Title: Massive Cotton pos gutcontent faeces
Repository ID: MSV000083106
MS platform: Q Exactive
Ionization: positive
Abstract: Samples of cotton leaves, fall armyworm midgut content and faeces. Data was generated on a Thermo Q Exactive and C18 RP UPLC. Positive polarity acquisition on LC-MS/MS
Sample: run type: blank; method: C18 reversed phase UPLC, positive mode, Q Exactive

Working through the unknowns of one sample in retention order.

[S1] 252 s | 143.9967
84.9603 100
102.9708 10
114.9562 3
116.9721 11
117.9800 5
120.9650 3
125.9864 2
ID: Likely inorganic or metal-containing ion. (p = 0.80)

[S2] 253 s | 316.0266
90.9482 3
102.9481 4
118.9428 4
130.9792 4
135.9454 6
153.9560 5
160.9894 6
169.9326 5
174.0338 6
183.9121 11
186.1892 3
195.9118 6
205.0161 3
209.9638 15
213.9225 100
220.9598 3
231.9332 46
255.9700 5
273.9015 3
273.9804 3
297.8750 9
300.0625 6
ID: Likely inorganic or metal-containing ion. (p = 0.80)

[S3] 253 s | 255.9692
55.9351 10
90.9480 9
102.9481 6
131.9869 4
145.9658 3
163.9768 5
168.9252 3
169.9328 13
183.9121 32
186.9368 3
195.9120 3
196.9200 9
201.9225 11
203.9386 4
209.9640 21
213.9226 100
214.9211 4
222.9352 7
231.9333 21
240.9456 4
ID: Likely inorganic or metal-containing ion. (p = 0.80)

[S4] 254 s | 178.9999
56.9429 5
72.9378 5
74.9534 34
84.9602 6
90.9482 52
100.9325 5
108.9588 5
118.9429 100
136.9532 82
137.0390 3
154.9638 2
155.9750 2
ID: Likely inorganic or metal-containing ion. (p = 0.80)

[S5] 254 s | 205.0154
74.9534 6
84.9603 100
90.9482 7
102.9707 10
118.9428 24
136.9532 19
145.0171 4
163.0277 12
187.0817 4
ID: Likely inorganic or metal-containing ion. (p = 0.80)

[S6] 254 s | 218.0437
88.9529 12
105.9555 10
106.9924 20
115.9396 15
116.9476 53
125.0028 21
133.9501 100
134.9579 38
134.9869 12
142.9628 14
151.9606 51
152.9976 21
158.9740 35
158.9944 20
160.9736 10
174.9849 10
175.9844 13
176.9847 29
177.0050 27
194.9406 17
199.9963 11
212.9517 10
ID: Likely inorganic or metal-containing ion. (p = 0.80)

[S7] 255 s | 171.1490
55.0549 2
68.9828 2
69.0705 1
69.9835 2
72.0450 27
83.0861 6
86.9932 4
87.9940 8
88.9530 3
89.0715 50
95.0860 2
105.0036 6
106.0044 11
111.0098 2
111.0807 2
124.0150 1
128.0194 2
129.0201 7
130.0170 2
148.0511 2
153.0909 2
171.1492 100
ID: C9H19N2O+; most likely C9H18N2O as [M+H]+. No structure assigned. (p = 0.87).
Chance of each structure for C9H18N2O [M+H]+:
3-Cyclohexyl-1,1-dimethylurea, CN(C)C(=O)NC1CCCCC1 18%
something else 82%
Assigned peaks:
171.1492: C9H19N2O+ (precursor)
89.0715: C3H9N2O+
83.0861: C6H11+
72.0450: C3H6NO+
55.0549: C4H7+

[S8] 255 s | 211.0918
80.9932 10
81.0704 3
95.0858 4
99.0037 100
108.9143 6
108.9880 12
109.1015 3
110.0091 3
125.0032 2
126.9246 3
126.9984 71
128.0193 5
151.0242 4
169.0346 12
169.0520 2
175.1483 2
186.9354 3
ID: Ranked ion formulas (unconfirmed): C8H20O2PS+ (score 0.11, explains 50%).
